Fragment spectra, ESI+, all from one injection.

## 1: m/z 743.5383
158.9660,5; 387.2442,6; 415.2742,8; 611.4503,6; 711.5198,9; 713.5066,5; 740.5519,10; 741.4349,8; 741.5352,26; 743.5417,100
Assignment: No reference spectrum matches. No confident formula. Precursor loses CH4O to 711.5198. Elutes at 9.3 min.

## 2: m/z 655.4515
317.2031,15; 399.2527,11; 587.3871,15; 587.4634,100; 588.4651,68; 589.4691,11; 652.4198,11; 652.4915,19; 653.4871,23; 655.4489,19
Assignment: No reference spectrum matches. No confident formula. Precursor loses C5H8 to 587.3871. Elutes at 9.4 min.

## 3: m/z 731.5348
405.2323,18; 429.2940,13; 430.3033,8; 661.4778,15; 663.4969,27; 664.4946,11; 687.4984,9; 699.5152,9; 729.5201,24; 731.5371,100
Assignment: Tentative composition C39H76N2O8P+. This ion alone may not settle the call. Elutes at 9.4 min.

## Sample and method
Source given for the study: animalia
MS platform: maXis
Preparation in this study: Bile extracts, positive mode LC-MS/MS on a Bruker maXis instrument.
Material: bile
Method: positive mode LC-MS/MS, maXis
Title: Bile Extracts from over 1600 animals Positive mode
